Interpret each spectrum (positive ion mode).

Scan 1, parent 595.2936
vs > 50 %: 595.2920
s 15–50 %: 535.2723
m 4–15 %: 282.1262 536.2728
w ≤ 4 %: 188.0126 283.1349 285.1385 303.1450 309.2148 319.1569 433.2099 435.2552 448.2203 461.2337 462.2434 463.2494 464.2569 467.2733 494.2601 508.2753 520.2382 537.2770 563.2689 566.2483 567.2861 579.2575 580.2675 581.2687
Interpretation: Tentative composition C35H39N4O5+. tR 11.5 min.
Candidates for C35H38N4O5 [M+H]+, with the chance of each: C=Cc1c(C)c2cc3nc(cc4nc(cc5[nH]c(cc1[nH]2)c(C)c5C(C)OC)C(C)=C4CCC(=O)O)C(CCC(=O)O)=C3C: 0.15; C=Cc1c(C)c2cc3[nH]c(cc4nc(cc5nc(cc1[nH]2)C(C)=C5CCC(=O)O)C(CCC(=O)O)=C4C)c(C)c3C(C)OC: 0.11; C=Cc1c2[nH]c(c1C)C=C1NC(=C3c4[nH]c(c(C)c4C(=O)C3C(=O)OC)C=c3[nH]c(c(C)c3C)=C2)C(CCC(=O)OC)C1C: 0.07; other: 0.67

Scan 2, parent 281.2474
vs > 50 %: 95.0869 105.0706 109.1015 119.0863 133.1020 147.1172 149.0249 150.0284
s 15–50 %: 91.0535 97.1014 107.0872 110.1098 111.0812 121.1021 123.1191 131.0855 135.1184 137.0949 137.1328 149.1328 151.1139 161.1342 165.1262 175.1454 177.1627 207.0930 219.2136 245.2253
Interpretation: The ion is C18H33O2+. This scan alone may not settle the call. tR 11.9 min.

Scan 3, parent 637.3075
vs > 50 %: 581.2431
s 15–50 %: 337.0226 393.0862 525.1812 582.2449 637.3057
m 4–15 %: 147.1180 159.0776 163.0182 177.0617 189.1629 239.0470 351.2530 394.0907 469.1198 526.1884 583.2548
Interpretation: Assigned ions: 581.2431 C29H43O8P2+, 393.0862 C15H23O8P2+. Tentative composition C33H51O8P2+. tR 12.2 min.
Candidates for C33H50O8P2 [M+H]+, with the chance of each: CC(C)(C)c1ccc(OP2(=O)OCC3(CO2)COP(=O)(Oc2ccc(C(C)(C)C)cc2C(C)(C)C)OC3)c(C(C)(C)C)c1: 0.47; other: 0.53

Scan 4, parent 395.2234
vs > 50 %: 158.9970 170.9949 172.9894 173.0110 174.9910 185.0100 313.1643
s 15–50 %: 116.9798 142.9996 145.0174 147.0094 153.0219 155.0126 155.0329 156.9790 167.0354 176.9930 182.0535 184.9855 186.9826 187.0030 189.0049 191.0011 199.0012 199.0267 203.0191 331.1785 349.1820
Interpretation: Likely metal adduct ion. This scan alone may not settle the call. tR 12.5 min.

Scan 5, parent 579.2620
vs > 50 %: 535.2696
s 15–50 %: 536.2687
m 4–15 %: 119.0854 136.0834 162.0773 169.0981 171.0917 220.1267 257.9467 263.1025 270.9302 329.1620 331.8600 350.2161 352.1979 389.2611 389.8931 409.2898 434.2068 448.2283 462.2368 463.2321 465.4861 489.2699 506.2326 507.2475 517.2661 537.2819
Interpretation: Tentative composition C34H35N4O5+. tR 11.8 min.
Candidates for C34H34N4O5 [M+H]+, with the chance of each: C=Cc1c(C)c2[nH]c1=Cc1[nH]c(c(CC)c1C)C=c1[nH]c3c(c1C)C(=O)C(C(=O)O)C=3c1[nH]c(c(C)c1CCC(=O)O)C=2: 0.39; other: 0.61

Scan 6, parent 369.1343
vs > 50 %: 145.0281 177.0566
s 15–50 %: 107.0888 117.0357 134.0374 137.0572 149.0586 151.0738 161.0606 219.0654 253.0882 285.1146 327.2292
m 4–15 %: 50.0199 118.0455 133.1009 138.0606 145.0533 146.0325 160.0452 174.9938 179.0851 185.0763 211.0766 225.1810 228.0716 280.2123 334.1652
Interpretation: [M+H]+ of C21H20O6; a weak lead is curcumin, COc1cc(C=CC(=O)CC(=O)C=Cc2ccc(O)c(OC)c2)ccc1O or something close to it. tR 12.1 min.
Candidates for C21H20O6 [M+H]+, with the chance of each: COc1cc(C=CC(=O)CC(=O)C=Cc2cccc(O)c2OC)ccc1O: 0.14; curcumin, COc1cc(C=CC(=O)CC(=O)C=Cc2ccc(O)c(OC)c2)ccc1O: 0.07; COc1ccc(C=CC(=O)CC(=O)C=Cc2ccc(O)c(OC)c2)cc1O: 0.06; COc1ccc(C=CC(=O)CC(=O)C=Cc2cccc(O)c2OC)cc1O: 0.05; COc1cc(C=CC(=O)CC(=O)C=Cc2ccc(O)c(CO)c2)ccc1O: 0.05; other: 0.63

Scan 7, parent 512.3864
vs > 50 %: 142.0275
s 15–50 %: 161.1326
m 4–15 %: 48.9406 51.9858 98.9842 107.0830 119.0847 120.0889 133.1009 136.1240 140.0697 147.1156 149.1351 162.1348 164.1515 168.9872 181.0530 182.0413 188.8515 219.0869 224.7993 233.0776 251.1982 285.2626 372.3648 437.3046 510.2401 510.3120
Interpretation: Tentative composition C29H55NO4P+. This scan alone may not settle the call. tR 11.3 min.

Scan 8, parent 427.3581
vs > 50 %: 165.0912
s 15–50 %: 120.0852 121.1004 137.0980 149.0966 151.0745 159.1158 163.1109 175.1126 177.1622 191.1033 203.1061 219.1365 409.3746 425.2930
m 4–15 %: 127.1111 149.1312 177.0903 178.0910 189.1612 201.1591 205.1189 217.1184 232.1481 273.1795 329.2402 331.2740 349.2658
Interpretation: The ion is C29H47O2+. This scan alone may not settle the call. tR 12.1 min.

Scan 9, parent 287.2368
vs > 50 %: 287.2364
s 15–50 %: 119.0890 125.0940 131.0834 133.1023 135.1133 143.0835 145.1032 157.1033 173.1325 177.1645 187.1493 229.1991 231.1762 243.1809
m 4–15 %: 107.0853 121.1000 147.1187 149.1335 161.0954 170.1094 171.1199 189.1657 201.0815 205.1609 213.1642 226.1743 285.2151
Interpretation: The ion is C20H31O+. tR 12.4 min.

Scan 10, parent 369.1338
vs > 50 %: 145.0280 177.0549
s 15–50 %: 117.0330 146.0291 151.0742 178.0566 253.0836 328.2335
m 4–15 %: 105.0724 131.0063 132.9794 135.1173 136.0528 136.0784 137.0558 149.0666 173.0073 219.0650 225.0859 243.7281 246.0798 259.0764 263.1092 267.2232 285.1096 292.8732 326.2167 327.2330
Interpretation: Main product ions: 177.0549 C10H9O3+, 117.0330 C8H5O+. C21H21O6+; most likely C21H20O6 as [M+H]+. No structure assigned. tR 11.0 min.

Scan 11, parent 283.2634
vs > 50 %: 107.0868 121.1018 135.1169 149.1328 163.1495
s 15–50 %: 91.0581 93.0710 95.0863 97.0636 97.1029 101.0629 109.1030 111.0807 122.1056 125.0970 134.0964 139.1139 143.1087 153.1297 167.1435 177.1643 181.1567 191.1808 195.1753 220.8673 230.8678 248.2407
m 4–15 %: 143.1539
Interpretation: The ion is C18H35O2+. This scan alone may not settle the call. tR 12.6 min.

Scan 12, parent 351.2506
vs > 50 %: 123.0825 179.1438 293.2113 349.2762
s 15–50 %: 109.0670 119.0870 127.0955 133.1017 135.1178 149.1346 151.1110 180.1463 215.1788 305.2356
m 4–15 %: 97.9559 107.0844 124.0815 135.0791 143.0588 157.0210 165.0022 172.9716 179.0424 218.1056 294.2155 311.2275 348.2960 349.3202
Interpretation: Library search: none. Formula: undetermined. Low-mass fragments fit 135.1178 C10H15+, 133.1017 C10H13+, 119.0870 C9H11+. tR 12.0 min.

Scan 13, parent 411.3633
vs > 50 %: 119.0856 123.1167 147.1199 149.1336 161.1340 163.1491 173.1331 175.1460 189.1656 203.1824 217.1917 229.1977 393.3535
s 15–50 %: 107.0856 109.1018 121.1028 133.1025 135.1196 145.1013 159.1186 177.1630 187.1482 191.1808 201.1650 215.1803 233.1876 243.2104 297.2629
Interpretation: Assigned ions: 393.3535 C29H45+, 189.1656 C14H21+, 161.1340 C12H17+. C29H47O+; most likely C29H46O as [M+H]+. No structure assigned. tR 11.9 min.
Candidates for C29H46O [M+H]+, with the chance of each: CC1(C)CCC2CCC3(C)C(=CCC4C5(C)CCC(=O)C(C)(C)C5CCC43C)C2C1: 0.29; CC1CCC2(C)CCC3(C)C(=CCC4C5(C)CCC(=O)C(C)C5CCC43C)C2C1C: 0.03; other: 0.68

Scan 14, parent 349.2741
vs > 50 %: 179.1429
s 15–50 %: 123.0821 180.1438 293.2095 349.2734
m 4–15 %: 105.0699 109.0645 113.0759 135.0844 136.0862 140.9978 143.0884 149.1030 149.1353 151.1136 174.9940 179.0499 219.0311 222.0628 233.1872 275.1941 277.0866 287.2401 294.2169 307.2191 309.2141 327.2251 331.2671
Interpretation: C22H37O3+; most likely C22H36O3 as [M+H]+. No structure assigned. tR 12.0 min.
Candidates for C22H36O3 [M+H]+, with the chance of each: CCCC=Cc1oc(CCCCCCCCCCC(=O)O)c(C)c1C: 0.30; 12,15-Epoxy-13,14-dimethyleicosa-10,12,14-trienoic acid, CCCCCc1oc(C=CCCCCCCCCC(=O)O)c(C)c1C: 0.16; other: 0.54

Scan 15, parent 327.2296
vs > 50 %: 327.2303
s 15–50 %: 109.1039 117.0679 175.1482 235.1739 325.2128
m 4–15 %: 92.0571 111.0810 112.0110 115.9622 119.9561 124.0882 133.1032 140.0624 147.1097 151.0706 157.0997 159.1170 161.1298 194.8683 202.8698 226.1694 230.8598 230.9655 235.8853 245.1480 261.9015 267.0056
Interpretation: Tentative composition C20H32NaO2+. This scan alone may not settle the call. tR 11.7 min.

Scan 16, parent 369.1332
vs > 50 %: 145.0282 177.0555
s 15–50 %: 117.0358 253.0854
m 4–15 %: 118.0448 122.0024 136.0528 137.0583 139.0691 146.0327 149.0575 157.0633 161.0620 175.1482 177.0804 178.0587 179.0579 213.0623 219.0663 221.0617 225.0934 227.8374 247.2532 254.0906 285.1088 321.1842 325.2584 328.2563
Interpretation: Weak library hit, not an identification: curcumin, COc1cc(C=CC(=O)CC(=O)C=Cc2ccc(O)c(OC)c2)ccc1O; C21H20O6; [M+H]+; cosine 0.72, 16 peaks. Formula: undetermined. tR 12.7 min.

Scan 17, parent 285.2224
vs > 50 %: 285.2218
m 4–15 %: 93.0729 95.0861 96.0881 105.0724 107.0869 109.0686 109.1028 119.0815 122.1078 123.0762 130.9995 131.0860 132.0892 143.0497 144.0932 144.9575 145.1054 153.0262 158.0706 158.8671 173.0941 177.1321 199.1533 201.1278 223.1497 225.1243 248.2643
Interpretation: Tentative composition C20H29O+. tR 11.1 min.

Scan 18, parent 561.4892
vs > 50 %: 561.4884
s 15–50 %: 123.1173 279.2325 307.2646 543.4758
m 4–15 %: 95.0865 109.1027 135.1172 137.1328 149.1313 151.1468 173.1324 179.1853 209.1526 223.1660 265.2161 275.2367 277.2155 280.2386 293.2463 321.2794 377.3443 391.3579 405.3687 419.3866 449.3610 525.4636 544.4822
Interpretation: Tentative composition C36H65O4+. tR 12.0 min.

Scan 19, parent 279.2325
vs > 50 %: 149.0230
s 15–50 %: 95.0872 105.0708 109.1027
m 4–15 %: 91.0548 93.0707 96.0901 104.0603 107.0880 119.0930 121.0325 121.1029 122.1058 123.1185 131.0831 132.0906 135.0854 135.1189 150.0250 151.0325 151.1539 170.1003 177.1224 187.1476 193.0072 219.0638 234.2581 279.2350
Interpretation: Fragments: 123.1185 C9H15+, 109.1027 C8H13+, 105.0708 C8H9+. Tentative composition C18H31O2+. Some main peaks are unassigned, so the spectrum may be mixed. tR 11.2 min.

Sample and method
Organism: Homo sapiens
Mass spectrometer: maXis
Study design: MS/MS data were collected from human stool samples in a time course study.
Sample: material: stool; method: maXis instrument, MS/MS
Project: Human Stool Study from Human Stool
Repository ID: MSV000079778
